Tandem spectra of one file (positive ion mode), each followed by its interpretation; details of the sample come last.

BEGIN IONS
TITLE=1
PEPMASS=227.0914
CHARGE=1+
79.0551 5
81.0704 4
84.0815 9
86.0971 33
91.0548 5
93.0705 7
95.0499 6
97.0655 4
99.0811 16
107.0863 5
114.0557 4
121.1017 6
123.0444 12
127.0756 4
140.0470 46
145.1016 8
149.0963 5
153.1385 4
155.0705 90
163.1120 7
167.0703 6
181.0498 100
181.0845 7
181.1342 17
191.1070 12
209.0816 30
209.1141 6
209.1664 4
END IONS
Mass differences fit H2O to 209.0816, C2H6O to 181.0498. Small ions: 123.0444 C7H7O2+, 121.1017 C9H13+, 99.0811 C6H11O+, 95.0499 C6H7O+, 93.0705 C7H9+, 84.0815 C5H10N+. No confident formula. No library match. Retention 3.3 min.

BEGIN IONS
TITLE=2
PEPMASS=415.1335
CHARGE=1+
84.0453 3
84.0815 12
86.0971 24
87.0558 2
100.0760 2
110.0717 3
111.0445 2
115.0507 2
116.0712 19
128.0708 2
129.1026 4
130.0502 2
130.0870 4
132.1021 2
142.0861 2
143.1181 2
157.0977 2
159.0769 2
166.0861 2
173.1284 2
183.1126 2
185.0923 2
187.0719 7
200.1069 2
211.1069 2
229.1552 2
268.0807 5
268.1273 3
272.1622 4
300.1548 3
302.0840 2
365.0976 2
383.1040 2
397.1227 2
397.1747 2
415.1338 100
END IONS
Tentatively COC(=O)NC(C(=O)OC)C(O)Cc1c(C)nc2n(C)c3nc[nH]c3c(=O)n12 (C16H20N6O6, [M+Na]+). Another ion of the same compound would help confirm this. Retention 3.3 min.
Peak formulas, by exact mass: 84.0453: C4H6NO+; 84.0815: C5H10N+; 86.0971: C5H12N+; 87.0558: C3H7N2O+; 100.0760: C5H10NO+; 110.0717: C5H8N3+; 111.0445: C6H7O2+; 115.0507: C4H7N2O2+; 116.0712: C5H10NO2+; 128.0708: C6H10NO2+; 129.1026: C6H13N2O+; 130.0502: C5H8NO3+; 130.0870: C6H12NO2+; 132.1021: C6H14NO2+; 142.0861: C7H12NO2+; 143.1181: C7H15N2O+; 157.0977: C7H13N2O2+; 159.0769: C6H11N2O3+; 166.0861: C9H12NO2+; 173.1284: C8H17N2O2+; 183.1126: C9H15N2O2+; 185.0923: C8H13N2O3+; 187.0719: C7H11N2O4+; 200.1069: C13H14NO+; 397.1227: C16H18N6NaO5+; 415.1338: precursor

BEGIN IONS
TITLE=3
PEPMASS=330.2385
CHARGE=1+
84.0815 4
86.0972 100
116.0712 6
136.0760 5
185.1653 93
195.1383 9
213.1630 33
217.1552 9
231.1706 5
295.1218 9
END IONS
Tentatively Ile-Val-Val, CCC(C)C(N)C(=O)NC(C(=O)NC(C(=O)O)C(C)C)C(C)C or a related isomer (C16H31N3O4, [M+H]+). Likely class: Polypeptides. Retention 3.3 min.
Candidates for C16H31N3O4 [M+H]+, with the chance of each: 22% Ile-Val-Val, CCC(C)C(N)C(=O)NC(C(=O)NC(C(=O)O)C(C)C)C(C)C; 19% Leu-Val-Val, CC(C)CC(N)C(=O)NC(C(=O)NC(C(=O)O)C(C)C)C(C)C; 3% Val-Leu-Val, CC(C)CC(NC(=O)C(N)C(C)C)C(=O)NC(C(=O)O)C(C)C; 56% other
Peak formulas, by exact mass: 84.0815: C5H10N+; 86.0972: C5H12N+; 116.0712: C5H10NO2+; 136.0760: C8H10NO+; 185.1653: C10H21N2O+; 195.1383: C12H19O2+; 217.1552: C10H21N2O3+; 231.1706: C11H23N2O3+

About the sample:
Species: Mus musculus
Mass spectrometer: Q Exactive
Study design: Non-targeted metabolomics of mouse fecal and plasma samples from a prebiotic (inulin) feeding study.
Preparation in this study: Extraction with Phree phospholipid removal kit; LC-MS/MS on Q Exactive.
Treatment: inulin prebiotic
Material: feces
Extract: Phree phospholipid removal kit
Project: Plasma and Fecal Samples
